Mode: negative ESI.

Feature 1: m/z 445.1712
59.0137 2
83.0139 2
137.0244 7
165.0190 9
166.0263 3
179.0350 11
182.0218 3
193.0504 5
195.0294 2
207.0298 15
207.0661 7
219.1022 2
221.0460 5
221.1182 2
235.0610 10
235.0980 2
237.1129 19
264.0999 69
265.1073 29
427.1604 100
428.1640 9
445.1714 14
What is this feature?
Ion C20H29O11-, likely [M-H]- of C20H30O11; structure open. Confidence 0.89. Collision energy 27.5.
Fragment ions: 445.1714 C20H29O11- (precursor) | 427.1604 C20H27O10- (H2O lost) | 264.0999 C14H16O5-• | 237.1129 C13H17O4- | 235.0610 C12H11O5- | 221.0460 C11H9O5- | 207.0661 C11H11O4- | 207.0298 C10H7O5- | 193.0504 C10H9O4- | 179.0350 C9H7O4- | 165.0190 C8H5O4- | 137.0244 C7H5O3-

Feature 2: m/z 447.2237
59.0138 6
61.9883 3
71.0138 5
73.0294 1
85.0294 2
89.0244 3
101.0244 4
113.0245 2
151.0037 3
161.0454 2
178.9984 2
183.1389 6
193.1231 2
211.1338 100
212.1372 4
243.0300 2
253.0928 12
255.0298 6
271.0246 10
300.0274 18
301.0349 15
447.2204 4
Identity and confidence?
Ion C21H35O10-, likely [M-H]- of C21H36O10; structure open. Confidence 0.83. Collision energy 27.5.
Fragment ions: 447.2204 C21H35O10- (precursor) | 253.0928 C9H17O8- | 211.1338 C12H19O3- | 183.1389 C11H19O2- | 101.0244 C4H5O3- | 71.0138 C3H3O2- | 59.0138 C2H3O2-

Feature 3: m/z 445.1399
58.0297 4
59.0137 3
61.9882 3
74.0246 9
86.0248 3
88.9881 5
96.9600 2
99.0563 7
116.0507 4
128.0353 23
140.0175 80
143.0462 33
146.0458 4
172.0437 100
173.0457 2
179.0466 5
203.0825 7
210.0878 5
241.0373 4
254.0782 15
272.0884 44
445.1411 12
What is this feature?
Best ion formula, uncertain: C17H25N4O8S-. Class: Carboxylic acids and derivatives. Confidence 0.62. Collision energy 27.5.
Fragment ions: 445.1411 C17H25N4O8S- (precursor) | 254.0782 C10H12N3O5- | 203.0825 C11H11N2O2- | 179.0466 C8H7N2O3- | 172.0437 C7H10NO2S- | 143.0462 C5H7N2O3- | 140.0175 C6H6NOS- | 128.0353 C5H6NO3- | 99.0563 C4H7N2O- | 88.9881 C2HO4- | 74.0246 C2H4NO2-

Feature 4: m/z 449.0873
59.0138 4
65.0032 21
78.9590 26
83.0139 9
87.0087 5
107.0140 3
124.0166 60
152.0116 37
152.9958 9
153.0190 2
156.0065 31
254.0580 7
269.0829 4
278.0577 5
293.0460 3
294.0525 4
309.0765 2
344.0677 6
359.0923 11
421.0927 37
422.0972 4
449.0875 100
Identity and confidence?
Mass differences fit CO to 421.0927. Small ions: 87.0087 C3H3O3-, 83.0139 C4H3O2-, 59.0138 C2H3O2-. Ranked ion formulas (unconfirmed): C19H18ClN4O7-, score 0.27. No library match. Collision energy 27.5.

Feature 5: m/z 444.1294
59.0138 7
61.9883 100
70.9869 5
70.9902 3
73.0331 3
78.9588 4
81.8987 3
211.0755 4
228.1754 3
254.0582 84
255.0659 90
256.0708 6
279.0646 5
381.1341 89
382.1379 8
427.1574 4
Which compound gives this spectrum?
Small ions: 59.0138 C2H3O2-. Formula: undetermined. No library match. Collision energy 27.5.

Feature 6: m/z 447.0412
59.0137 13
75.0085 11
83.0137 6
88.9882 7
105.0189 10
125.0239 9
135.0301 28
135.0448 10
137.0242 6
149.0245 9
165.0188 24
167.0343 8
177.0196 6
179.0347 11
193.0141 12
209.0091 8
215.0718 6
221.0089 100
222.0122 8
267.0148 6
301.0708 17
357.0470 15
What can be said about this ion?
Small ions: 105.0189 C3H5O4-, 83.0137 C4H3O2-, 75.0085 C2H3O3-, 59.0137 C2H3O2-. Formula: undetermined. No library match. Collision energy 27.5.

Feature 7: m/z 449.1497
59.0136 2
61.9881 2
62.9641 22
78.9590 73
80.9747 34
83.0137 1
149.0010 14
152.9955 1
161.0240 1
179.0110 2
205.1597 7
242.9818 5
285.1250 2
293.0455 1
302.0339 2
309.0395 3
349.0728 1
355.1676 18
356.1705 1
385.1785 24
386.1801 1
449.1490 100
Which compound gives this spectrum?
Ion C19H31O8P2-, likely [M-H]- of C19H32O8P2; structure open. Confidence 0.71. Collision energy 27.5.
Fragment ions: 449.1490 C19H31O8P2- (precursor) | 355.1676 C18H28O5P- (CH3O3P lost) | 205.1597 C14H21O- | 149.0010 C4H6O4P- | 80.9747 H2O3P- | 78.9590 O3P-

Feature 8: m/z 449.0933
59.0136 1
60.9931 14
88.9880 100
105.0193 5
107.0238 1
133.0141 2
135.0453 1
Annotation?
Best ion formula, uncertain: C17H21O14-. Confidence 0.54. Collision energy 27.5.
Fragment ions: 105.0193 C3H5O4- | 88.9880 C2HO4- | 60.9931 CHO3-

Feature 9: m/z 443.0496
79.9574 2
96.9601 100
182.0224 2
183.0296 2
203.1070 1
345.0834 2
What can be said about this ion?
Reads as inorganic or metal-containing ion. Confidence 0.65. Collision energy 27.5.

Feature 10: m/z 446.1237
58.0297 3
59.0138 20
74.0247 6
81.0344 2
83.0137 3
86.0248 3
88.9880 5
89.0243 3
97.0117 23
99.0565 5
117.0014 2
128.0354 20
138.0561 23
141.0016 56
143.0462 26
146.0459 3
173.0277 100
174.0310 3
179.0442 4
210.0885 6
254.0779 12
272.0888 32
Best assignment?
Ranked ion formulas (unconfirmed): C17H24N3O9S-, score 0.85. If right, neutral C17H25N3O9S, [M-H]-. Under C17H24N3O9S-: main product ions: 272.0888 C10H14N3O6-, 254.0779 C10H12N3O5-, 210.0885 C9H12N3O3-, 173.0277 C7H9O3S-, 143.0462 C5H7N2O3-, 141.0016 C6H5O2S-, 138.0561 C7H8NO2-, 128.0354 C5H6NO3-, 99.0565 C4H7N2O-, 97.0117 C5H5S-, 88.9880 C2HO4-, 74.0247 C2H4NO2-, 59.0138 C2H3O2-. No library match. Collision energy 27.5.

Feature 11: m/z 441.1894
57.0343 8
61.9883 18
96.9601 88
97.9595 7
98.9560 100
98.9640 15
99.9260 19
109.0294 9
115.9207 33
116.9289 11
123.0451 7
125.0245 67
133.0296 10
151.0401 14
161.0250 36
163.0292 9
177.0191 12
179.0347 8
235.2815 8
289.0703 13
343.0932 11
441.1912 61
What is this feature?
Small ions: 125.0245 C6H5O3-, 57.0343 C3H5O-. Formula: undetermined. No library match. Collision energy 27.5.

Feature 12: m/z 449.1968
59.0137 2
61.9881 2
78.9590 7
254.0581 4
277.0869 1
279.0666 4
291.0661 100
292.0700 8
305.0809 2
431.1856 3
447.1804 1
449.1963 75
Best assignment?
Ion C27H29O6-, likely [M-H]- of C27H30O6; structure open. Confidence 0.75. Collision energy 27.5.
Fragment ions: 449.1963 C27H29O6- (precursor) | 291.0661 C18H11O4-

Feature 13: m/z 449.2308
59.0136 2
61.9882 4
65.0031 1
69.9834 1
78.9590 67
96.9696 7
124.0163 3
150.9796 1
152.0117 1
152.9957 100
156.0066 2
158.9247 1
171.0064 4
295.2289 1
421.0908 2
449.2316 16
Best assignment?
A weak lead: LPA 18:2;O, C21H39O8P, [M-H]-. Confidence 0.94. Collision energy 27.5.
Fragment ions: 449.2316 C21H38O8P- (precursor) | 152.9957 C3H6O5P- | 96.9696 H2O4P- | 78.9590 O3P-

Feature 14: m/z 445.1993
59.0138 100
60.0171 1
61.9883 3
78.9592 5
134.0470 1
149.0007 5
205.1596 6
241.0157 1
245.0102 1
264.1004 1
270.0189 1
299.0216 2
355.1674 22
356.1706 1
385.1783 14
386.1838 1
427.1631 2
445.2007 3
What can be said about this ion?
Mass differences fit C2H4O2 to 385.1783. Small ions: 59.0138 C2H3O2-. Formula: undetermined. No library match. Collision energy 27.5.

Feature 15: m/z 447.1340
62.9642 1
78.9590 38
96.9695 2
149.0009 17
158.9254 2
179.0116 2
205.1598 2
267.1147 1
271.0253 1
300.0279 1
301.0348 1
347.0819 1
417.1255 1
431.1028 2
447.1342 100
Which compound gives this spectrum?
Best ion formula, uncertain: C19H29O8P2-. Confidence 0.57. Collision energy 27.5.
Fragment ions: 447.1342 C19H29O8P2- (precursor) | 431.1028 C18H25O8P2- (CH4 lost) | 205.1598 C14H21O- | 179.0116 C5H8O5P- | 149.0009 C4H6O4P- | 96.9695 H2O4P- | 78.9590 O3P-
Possible structures for C19H30O8P2 [M-H]- (probability): 47% CC(C)(C)c1ccc(OP2(=O)OCC3(COP(=O)(O)OC3)CO2)c(C(C)(C)C)c1 | 53% other

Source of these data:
Species named by the depositors: Pleuropterus multiflorus
Instrument: Q Exactive
Dataset: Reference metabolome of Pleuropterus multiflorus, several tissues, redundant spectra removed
